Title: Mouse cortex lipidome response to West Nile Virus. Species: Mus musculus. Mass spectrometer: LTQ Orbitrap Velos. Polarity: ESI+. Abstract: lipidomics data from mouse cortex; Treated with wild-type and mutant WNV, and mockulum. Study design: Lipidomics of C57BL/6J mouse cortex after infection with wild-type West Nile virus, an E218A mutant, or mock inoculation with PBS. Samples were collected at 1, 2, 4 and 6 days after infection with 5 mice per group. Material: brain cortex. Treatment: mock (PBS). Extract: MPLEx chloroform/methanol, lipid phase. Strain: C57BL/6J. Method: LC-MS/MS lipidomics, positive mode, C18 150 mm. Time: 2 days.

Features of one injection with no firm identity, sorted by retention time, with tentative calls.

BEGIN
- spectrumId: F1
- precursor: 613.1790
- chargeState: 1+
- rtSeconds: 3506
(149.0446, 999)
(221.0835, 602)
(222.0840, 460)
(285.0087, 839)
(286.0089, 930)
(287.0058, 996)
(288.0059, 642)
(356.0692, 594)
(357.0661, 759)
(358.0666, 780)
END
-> By mass alone: 149.0446 C5H9O5+.

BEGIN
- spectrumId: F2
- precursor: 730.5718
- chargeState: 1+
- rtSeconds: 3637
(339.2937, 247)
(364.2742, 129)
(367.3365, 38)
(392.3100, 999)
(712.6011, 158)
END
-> Best ion formula, uncertain: C41H81NO7P+. This scan alone may not settle the call.

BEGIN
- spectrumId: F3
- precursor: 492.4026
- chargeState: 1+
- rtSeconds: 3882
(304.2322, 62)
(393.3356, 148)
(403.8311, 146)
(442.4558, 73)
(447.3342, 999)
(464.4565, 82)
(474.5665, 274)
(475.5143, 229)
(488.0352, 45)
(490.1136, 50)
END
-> Best ion formula, uncertain: C30H54NO4+.

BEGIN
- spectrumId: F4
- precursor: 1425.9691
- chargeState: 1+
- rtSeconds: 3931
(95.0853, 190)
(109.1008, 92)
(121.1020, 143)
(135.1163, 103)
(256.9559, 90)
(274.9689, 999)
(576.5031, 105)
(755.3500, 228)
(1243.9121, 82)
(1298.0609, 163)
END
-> By mass alone: 135.1163 C10H15+, 109.1008 C8H13+, 95.0853 C7H11+.

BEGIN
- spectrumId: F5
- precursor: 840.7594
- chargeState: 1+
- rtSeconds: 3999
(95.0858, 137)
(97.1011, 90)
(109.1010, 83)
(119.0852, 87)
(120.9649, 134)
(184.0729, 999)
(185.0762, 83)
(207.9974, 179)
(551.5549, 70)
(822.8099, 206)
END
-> By mass alone: 119.0852 C9H11+, 109.1010 C8H13+, 97.1011 C7H13+, 95.0858 C7H11+.

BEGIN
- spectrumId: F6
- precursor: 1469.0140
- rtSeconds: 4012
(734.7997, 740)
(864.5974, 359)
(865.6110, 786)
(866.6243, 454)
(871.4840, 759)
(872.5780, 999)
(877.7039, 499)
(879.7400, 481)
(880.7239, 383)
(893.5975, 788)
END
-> Best ion formula, uncertain: C79H149NNaO17P2+. Another ion of the same compound would help confirm this. Much of the strong signal is not assigned to this ion.

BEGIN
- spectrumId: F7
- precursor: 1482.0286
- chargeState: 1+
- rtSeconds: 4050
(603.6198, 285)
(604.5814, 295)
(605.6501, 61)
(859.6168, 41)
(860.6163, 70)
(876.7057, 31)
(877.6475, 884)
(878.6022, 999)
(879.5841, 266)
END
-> Best ion formula, uncertain: C81H150NaO17P2+. What was isolated is the M+2 isotope of that ion.

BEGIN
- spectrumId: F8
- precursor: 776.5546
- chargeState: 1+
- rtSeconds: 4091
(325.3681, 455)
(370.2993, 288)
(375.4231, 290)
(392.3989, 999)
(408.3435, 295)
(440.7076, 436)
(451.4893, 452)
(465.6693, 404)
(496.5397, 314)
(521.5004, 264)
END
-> The ion is C45H79NO7P+. This scan alone may not settle the call.

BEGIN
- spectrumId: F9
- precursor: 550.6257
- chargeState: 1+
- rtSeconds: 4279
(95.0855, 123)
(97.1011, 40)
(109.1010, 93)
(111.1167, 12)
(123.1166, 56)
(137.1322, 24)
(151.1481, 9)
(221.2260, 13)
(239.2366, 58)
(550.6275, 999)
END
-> By mass alone: 151.1481 C11H19+, 137.1322 C10H17+, 123.1166 C9H15+, 111.1167 C8H15+, 109.1010 C8H13+, 97.1011 C7H13+, 95.0855 C7H11+.

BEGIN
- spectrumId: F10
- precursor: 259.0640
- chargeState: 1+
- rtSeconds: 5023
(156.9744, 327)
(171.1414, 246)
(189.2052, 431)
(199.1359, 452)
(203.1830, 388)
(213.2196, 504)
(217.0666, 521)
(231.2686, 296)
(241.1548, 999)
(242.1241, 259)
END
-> Not annotated.

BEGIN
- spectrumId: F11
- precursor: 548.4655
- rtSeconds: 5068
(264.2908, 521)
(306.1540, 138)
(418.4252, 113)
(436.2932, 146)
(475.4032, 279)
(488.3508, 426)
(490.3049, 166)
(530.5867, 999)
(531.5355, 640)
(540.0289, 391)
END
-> Best ion formula, uncertain: C34H62NO4+. This scan alone may not settle the call. Much of the strong signal is not assigned to this ion.

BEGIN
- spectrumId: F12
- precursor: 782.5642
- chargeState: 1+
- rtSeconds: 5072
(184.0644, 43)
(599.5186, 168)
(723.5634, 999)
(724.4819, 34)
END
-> A weak lead: PC 34:1, C42H82NO8P, [M+Na]+.
Peak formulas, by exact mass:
723.5634 = C41H81NaO6P+ loss of CHNO2

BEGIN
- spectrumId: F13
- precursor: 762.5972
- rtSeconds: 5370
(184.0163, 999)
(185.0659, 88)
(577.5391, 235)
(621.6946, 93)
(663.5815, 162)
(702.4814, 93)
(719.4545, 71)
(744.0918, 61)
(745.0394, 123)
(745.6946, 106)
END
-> Best ion formula, uncertain: C42H85NO8P+. Likely class: Glycerophospholipids.
Peak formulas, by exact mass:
184.0163 = C7H7NO3P+

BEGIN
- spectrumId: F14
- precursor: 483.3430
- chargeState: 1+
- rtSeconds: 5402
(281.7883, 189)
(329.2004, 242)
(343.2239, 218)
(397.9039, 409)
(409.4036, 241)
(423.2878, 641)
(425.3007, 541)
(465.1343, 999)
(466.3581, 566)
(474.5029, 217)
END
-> Best ion formula, uncertain: C29H48NaO4+. This scan alone may not settle the call.
